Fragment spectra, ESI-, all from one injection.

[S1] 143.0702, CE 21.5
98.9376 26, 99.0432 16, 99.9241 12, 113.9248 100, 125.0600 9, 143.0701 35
Reads as inorganic or metal-containing ion. (p = 0.80) The spectrum may be mixed. Observed at 1443 s.

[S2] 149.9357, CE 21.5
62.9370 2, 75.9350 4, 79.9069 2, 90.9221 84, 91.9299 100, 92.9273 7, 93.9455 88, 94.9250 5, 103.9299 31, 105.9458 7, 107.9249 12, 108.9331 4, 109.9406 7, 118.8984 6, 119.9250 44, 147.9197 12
Reads as inorganic or metal-containing ion. (p = 0.80). Observed at 1444 s.

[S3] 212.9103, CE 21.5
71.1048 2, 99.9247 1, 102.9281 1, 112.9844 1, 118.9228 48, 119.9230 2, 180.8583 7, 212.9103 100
Reads as inorganic or metal-containing ion. (p = 0.80). Observed at 1444 s.

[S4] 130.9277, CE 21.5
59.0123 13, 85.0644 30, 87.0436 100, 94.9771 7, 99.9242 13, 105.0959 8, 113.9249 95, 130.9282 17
Reads as inorganic or metal-containing ion. (p = 0.80) The spectrum may be mixed. Observed at 1443 s.

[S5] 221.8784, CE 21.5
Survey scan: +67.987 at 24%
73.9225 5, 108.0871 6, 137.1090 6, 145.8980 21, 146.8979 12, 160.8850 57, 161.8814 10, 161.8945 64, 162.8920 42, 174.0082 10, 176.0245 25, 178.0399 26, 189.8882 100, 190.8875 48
Reads as inorganic or metal-containing ion. (p = 0.80). Observed at 1444 s.

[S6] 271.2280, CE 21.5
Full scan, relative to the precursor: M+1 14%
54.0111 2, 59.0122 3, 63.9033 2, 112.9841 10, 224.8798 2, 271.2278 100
Ion formula probably C16H31O3-. This scan alone may not settle the call. Observed at 1445 s.

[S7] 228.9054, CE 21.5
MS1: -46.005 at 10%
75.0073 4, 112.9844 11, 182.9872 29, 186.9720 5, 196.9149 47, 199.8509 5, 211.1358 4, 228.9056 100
Reads as inorganic or metal-containing ion. (p = 0.80). Observed at 1445 s.

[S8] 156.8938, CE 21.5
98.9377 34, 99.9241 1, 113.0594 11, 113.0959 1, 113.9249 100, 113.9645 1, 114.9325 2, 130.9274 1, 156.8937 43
Reads as inorganic or metal-containing ion. (p = 0.80) The spectrum may be mixed. Observed at 1443 s.

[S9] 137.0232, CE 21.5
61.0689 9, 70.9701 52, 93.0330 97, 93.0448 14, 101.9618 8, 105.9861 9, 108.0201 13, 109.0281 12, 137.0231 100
Reads as inorganic or metal-containing ion. This scan alone may not settle the call. (p = 0.78) The spectrum may be mixed. Observed at 1444 s.

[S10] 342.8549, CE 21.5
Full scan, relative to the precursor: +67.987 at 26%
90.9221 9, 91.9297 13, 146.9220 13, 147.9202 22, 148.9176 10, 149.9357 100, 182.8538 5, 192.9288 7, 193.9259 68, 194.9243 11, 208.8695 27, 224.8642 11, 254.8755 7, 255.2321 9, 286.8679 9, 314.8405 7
Reads as inorganic or metal-containing ion. (p = 0.80). Observed at 1443 s.

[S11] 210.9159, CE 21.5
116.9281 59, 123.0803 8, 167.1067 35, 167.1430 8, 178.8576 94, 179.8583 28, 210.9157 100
Reads as inorganic or metal-containing ion. (p = 0.80). Observed at 1445 s.

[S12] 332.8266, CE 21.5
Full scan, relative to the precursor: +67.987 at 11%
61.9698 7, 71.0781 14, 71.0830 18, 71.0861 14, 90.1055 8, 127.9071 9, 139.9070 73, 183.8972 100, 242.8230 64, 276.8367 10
Reads as inorganic or metal-containing ion. (p = 0.80). Observed at 1443 s.

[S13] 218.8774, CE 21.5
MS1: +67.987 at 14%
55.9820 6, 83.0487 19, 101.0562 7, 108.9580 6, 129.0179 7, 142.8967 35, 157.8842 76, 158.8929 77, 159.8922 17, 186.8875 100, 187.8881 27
Reads as inorganic or metal-containing ion. (p = 0.80). Observed at 1444 s.

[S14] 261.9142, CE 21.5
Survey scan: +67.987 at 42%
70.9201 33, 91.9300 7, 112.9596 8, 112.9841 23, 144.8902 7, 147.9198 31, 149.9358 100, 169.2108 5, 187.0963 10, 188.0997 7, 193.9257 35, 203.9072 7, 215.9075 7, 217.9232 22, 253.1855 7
Reads as inorganic or metal-containing ion. (p = 0.80). Observed at 1443 s.

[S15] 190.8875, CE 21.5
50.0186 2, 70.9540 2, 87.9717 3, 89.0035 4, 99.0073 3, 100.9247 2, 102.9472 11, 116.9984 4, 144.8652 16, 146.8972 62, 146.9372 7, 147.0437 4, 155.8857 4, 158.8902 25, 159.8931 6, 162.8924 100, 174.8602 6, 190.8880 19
Reads as inorganic or metal-containing ion. (p = 0.80) The spectrum may be mixed. Observed at 1443 s.

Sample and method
Sample origin: Solanum lycopersicum
Mass spectrometer: Thermo Q Exactive Plus Orbitrap
Material: roots
Strain: Moneymaker
Extract: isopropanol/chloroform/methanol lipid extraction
Method: C30 reversed phase, negative mode
Treatment: control (no waterlogging)
Title: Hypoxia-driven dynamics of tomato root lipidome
